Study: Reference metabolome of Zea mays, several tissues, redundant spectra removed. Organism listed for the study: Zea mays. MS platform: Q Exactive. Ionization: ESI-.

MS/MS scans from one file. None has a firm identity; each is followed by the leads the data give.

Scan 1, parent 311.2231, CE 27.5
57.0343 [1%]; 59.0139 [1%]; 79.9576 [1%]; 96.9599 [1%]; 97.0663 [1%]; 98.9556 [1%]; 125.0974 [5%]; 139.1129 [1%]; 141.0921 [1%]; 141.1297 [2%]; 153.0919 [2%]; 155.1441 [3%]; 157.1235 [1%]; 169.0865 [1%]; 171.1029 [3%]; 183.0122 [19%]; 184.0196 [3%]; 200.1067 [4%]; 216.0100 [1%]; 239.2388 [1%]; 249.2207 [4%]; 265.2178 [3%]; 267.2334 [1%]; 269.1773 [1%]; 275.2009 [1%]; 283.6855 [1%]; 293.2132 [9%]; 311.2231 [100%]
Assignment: Composition C18H31O4-; not identified further.

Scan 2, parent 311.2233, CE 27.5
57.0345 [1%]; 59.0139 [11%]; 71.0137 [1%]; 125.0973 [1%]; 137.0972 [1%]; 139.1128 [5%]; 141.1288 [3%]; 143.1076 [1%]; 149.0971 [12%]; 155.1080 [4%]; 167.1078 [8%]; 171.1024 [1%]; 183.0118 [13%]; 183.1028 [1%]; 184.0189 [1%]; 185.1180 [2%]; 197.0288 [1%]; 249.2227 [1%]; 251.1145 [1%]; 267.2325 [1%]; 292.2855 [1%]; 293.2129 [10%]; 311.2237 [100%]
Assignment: Composition C18H31O4-; not identified further.
Fragment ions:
- 57.0345 = C3H5O-
- 59.0139 = C2H3O2-
- 71.0137 = C3H3O2-
- 125.0973 = C8H13O-
- 139.1128 = C9H15O-
- 141.1288 = C9H17O-
- 143.1076 = C8H15O2-
- 149.0971 = C10H13O-
- 155.1080 = C9H15O2-
- 167.1078 = C10H15O2-
- 171.1024 = C9H15O3-
- 183.1028 = C10H15O3-
- 185.1180 = C10H17O3-
- 249.2227 = C17H29O- (CH2O3 lost)
- 267.2325 = C17H31O2- (CO2 lost)
- 311.2237 = C18H31O4- precursor

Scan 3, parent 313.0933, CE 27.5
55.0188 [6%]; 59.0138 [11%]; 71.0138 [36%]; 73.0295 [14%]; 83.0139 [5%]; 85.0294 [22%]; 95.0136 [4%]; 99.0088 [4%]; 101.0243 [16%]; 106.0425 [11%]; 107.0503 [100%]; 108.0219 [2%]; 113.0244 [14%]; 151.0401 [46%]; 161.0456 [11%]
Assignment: [M-H]- of C14H18O8; a weak lead is O=C(O)Cc1ccc(OC2OC(CO)C(O)C(O)C2O)cc1 or something close to it. Likely class: Organooxygen compounds.
Candidates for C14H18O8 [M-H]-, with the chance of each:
- O=C(O)Cc1ccc(OC2OC(CO)C(O)C(O)C2O)cc1: 26%
- none of these: 74%
Fragment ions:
- 55.0188 = C3H3O-
- 59.0138 = C2H3O2-
- 71.0138 = C3H3O2-
- 73.0295 = C3H5O2-
- 83.0139 = C4H3O2-
- 85.0294 = C4H5O2-
- 99.0088 = C4H3O3-
- 101.0243 = C4H5O3-
- 106.0425 = C7H6O-•
- 107.0503 = C7H7O-
- 113.0244 = C5H5O3-
- 151.0401 = C8H7O3-
- 161.0456 = C6H9O5-

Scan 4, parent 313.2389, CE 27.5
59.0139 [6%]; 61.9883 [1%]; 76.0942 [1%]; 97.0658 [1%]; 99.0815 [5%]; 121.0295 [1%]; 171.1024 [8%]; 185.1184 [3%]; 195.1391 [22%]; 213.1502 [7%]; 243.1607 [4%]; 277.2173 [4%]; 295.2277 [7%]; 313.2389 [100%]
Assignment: C18H33O4-; most likely C18H34O4 as [M-H]-. No structure assigned. Likely class: Fatty Acyls.
Fragment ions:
- 59.0139 = C2H3O2-
- 99.0815 = C6H11O-
- 171.1024 = C9H15O3-
- 185.1184 = C10H17O3-
- 195.1391 = C12H19O2-
- 213.1502 = C12H21O3-
- 243.1607 = C13H23O4- (C5H10 lost)
- 277.2173 = C18H29O2- (2 H2O lost)
- 295.2277 = C18H31O3- (H2O lost)
- 313.2389 = C18H33O4- precursor

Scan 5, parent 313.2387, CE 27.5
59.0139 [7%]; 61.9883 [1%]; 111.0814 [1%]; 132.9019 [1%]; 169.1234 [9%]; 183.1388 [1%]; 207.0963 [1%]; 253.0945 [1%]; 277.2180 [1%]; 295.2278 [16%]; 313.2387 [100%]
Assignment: A weak lead: FA 18:1;O2, C18H34O4, [M-H]-.
Fragment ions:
- 59.0139 = C2H3O2-
- 111.0814 = C7H11O-
- 169.1234 = C10H17O2-
- 183.1388 = C11H19O2-
- 295.2278 = C18H31O3- (H2O lost)
- 313.2387 = C18H33O4- precursor

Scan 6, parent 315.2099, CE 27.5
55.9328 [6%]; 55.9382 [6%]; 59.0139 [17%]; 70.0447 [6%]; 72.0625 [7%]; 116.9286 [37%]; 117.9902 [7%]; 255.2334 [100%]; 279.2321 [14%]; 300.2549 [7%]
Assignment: Ion formula probably C18H32ClO2-.
Candidates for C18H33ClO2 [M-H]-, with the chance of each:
- 12-chlorooctadec-9-enoic acid, CCCCCCC(Cl)CC=CCCCCCCCC(=O)O: 7%
- 18-chlorooctadec-9-enoic acid, O=C(O)CCCCCCCC=CCCCCCCCCCl: 5%
- 2-chlorooctadec-9-enoic acid, CCCCCCCCC=CCCCCCCC(Cl)C(=O)O: 3%
- none of these: 85%
Fragment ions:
- 59.0139 = C2H3O2-
- 255.2334 = C16H31O2- (C2HCl lost)
- 279.2321 = C18H31O2- (HCl lost)

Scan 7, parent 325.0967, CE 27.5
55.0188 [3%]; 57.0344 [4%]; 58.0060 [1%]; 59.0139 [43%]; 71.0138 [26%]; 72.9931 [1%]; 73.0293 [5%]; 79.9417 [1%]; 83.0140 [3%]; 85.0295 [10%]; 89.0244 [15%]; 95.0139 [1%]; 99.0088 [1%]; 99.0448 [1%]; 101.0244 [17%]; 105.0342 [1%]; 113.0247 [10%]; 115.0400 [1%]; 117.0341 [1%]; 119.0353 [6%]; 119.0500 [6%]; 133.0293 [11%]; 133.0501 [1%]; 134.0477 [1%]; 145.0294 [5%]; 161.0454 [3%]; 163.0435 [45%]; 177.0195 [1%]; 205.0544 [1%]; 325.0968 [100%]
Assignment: Mass differences fit C6H10O5 to 163.0435. Ranked ion formulas (unconfirmed): C12H21O8S- (100% of fragment height). Assuming C12H21O8S-: fragments: 163.0435 C6H11O3S-, 161.0454 C6H9O5-, 145.0294 C9H5O2-, 133.0293 C8H5O2-, 119.0500 C8H7O-, 119.0353 C4H7O4-, 113.0247 C5H5O3-, 101.0244 C4H5O3-, 89.0244 C3H5O3-, 85.0295 C4H5O2-, 83.0140 C4H3O2-, 73.0293 C3H5O2-, 71.0138 C3H3O2-, 59.0139 C2H3O2-, 57.0344 C3H5O-, 55.0188 C3H3O-.

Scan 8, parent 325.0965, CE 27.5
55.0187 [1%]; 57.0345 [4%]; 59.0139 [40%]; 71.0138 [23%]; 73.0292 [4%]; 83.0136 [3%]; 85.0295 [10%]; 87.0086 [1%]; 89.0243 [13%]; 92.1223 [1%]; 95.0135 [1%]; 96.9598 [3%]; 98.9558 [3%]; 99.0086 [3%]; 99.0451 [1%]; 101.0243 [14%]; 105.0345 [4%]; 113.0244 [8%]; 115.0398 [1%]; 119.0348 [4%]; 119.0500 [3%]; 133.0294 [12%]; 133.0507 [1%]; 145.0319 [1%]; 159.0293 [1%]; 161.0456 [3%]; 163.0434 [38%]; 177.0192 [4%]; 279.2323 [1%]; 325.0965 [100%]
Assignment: Mass differences fit C6H10O5 to 163.0434. Ranked ion formulas (unconfirmed): C12H21O8S- (97% of fragment height). Assuming C12H21O8S-: fragments: 177.0192 C9H5O4-, 163.0434 C6H11O3S-, 161.0456 C6H9O5-, 133.0294 C8H5O2-, 119.0500 C8H7O-, 119.0348 C4H7O4-, 113.0244 C5H5O3-, 105.0345 C7H5O-, 101.0243 C4H5O3-, 99.0086 C4H3O3-, 96.9598 HO4S-, 89.0243 C3H5O3-, 85.0295 C4H5O2-, 83.0136 C4H3O2-, 73.0292 C3H5O2-, 71.0138 C3H3O2-, 59.0139 C2H3O2-, 57.0345 C3H5O-.

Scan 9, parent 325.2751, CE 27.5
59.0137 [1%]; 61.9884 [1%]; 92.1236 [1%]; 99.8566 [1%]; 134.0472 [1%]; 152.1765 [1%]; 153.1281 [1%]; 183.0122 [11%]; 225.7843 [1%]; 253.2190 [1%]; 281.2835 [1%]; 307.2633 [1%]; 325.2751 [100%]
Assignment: Ion formula probably C20H37O3-.

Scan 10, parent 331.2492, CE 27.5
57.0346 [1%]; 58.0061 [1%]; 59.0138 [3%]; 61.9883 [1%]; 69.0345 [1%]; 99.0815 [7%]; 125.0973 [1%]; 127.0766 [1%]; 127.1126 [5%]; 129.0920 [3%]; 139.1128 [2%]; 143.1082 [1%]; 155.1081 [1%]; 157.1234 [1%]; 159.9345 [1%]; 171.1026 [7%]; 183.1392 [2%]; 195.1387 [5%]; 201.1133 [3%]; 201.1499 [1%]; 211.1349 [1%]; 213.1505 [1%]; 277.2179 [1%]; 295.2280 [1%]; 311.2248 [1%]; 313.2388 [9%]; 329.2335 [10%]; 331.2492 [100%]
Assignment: Composition C18H35O5-; not identified further. Likely class: Fatty Acyls.
Fragment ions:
- 57.0346 = C3H5O-
- 59.0138 = C2H3O2-
- 69.0345 = C4H5O-
- 99.0815 = C6H11O-
- 125.0973 = C8H13O-
- 127.0766 = C7H11O2-
- 127.1126 = C8H15O-
- 129.0920 = C7H13O2-
- 139.1128 = C9H15O-
- 143.1082 = C8H15O2-
- 155.1081 = C9H15O2-
- 157.1234 = C9H17O2-
- 171.1026 = C9H15O3-
- 183.1392 = C11H19O2-
- 201.1133 = C10H17O4-
- 201.1499 = C11H21O3-
- 295.2280 = C18H31O3- (2 H2O lost)
- 313.2388 = C18H33O4- (H2O lost)
- 331.2492 = C18H35O5- precursor

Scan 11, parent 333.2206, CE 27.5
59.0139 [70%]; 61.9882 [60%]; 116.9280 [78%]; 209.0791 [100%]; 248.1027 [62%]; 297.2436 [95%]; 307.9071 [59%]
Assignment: Ion formula probably C18H34ClO3-.

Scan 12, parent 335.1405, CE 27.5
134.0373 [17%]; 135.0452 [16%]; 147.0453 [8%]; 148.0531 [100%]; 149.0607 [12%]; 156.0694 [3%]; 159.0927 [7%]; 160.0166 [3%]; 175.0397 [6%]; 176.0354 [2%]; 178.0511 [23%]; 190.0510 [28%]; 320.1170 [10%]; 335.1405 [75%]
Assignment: Tentatively COc1cc(C=CC(=O)NCCc2c[nH]c3ccccc23)ccc1O (C20H20N2O3, [M-H]-). Likely class: Phenols.
Candidates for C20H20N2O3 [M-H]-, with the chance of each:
- COc1cc(C=CC(=O)NCCc2c[nH]c3ccccc23)ccc1O: 67%
- COc1cc(C=CC(=O)NCCc2cc3ccccc3[nH]2)ccc1O: 3%
- none of these: 30%
Fragment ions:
- 134.0373 = C8H6O2-•
- 135.0452 = C8H7O2-
- 147.0453 = C9H7O2-
- 148.0531 = C9H8O2-•
- 149.0607 = C9H9O2-
- 159.0927 = C10H11N2-
- 175.0397 = C10H7O3-
- 178.0511 = C9H8NO3-
- 190.0510 = C10H8NO3-
- 335.1405 = C20H19N2O3- precursor

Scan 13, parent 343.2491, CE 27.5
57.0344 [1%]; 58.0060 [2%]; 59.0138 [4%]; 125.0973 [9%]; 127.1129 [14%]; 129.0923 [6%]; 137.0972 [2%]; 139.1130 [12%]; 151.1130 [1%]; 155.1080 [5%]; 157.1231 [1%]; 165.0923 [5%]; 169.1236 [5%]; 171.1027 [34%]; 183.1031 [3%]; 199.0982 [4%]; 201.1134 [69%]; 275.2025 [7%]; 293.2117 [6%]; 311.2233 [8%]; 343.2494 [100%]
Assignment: C19H35O5-; most likely C19H36O5 as [M-H]-. No structure assigned. Likely class: Fatty Acyls.
Candidates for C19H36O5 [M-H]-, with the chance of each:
- CCCCCC=CC(OC)C(O)C(O)CCCCCCCC(=O)O (in silico): 6%
- none of these: 94%
Fragment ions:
- 59.0138 = C2H3O2-
- 125.0973 = C8H13O-
- 127.1129 = C8H15O-
- 129.0923 = C7H13O2-
- 139.1130 = C9H15O-
- 155.1080 = C9H15O2-
- 165.0923 = C10H13O2-
- 169.1236 = C10H17O2-
- 171.1027 = C9H15O3-
- 183.1031 = C10H15O3-
- 199.0982 = C10H15O4-
- 201.1134 = C10H17O4-
- 293.2117 = C18H29O3- (CH6O2 lost)
- 311.2233 = C18H31O4- (CH4O lost)
- 343.2494 = C19H35O5- precursor

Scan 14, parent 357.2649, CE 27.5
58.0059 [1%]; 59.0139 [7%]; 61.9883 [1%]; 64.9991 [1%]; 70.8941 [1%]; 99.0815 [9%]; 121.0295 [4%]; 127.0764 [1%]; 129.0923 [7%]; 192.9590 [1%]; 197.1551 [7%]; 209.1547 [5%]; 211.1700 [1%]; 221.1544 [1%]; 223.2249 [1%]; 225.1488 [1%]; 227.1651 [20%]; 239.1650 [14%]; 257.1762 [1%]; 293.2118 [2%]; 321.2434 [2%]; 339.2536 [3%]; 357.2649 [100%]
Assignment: C20H37O5-; most likely C20H38O5 as [M-H]-. No structure assigned. Likely class: Fatty Acyls.
Fragment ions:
- 59.0139 = C2H3O2-
- 99.0815 = C6H11O-
- 121.0295 = C7H5O2-
- 127.0764 = C7H11O2-
- 129.0923 = C7H13O2-
- 197.1551 = C12H21O2-
- 209.1547 = C13H21O2-
- 211.1700 = C13H23O2-
- 225.1488 = C13H21O3-
- 227.1651 = C13H23O3-
- 239.1650 = C14H23O3-
- 293.2118 = C18H29O3- (C2H8O2 lost)
- 321.2434 = C20H33O3- (2 H2O lost)
- 339.2536 = C20H35O4- (H2O lost)
- 357.2649 = C20H37O5- precursor

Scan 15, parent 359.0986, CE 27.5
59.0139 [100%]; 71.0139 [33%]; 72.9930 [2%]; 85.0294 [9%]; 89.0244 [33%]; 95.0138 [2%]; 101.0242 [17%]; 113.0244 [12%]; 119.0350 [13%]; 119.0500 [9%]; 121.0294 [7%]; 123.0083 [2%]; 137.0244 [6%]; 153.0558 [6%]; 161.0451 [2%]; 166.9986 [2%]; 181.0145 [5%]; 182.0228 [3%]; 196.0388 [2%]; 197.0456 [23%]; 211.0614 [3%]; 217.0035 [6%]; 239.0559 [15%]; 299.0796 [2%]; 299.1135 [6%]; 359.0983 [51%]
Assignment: [M-H]- of C15H20O10; a weak lead is COc1cc(C(=O)OCC2OC(O)C(O)C(O)C2O)cc(OC)c1O or something close to it. Likely class: Tannins.
Candidates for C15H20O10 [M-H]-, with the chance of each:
- COc1cc(C(=O)OCC2OC(O)C(O)C(O)C2O)cc(OC)c1O: 63%
- none of these: 37%
Fragment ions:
- 59.0139 = C2H3O2-
- 71.0139 = C3H3O2-
- 85.0294 = C4H5O2-
- 89.0244 = C3H5O3-
- 101.0242 = C4H5O3-
- 113.0244 = C5H5O3-
- 119.0350 = C4H7O4-
- 119.0500 = C8H7O-
- 121.0294 = C7H5O2-
- 137.0244 = C7H5O3-
- 153.0558 = C8H9O3-
- 181.0145 = C8H5O5-
- 197.0456 = C9H9O5-
- 239.0559 = C11H11O6-
- 359.0983 = C15H19O10- precursor

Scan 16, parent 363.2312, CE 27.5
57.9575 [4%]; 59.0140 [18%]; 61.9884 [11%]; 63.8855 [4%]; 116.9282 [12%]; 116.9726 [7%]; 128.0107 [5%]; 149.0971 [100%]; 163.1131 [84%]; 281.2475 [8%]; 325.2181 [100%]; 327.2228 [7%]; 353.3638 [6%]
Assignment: Low-mass fragments fit 163.1131 C11H15O-, 149.0971 C10H13O-, 59.0140 C2H3O2-.
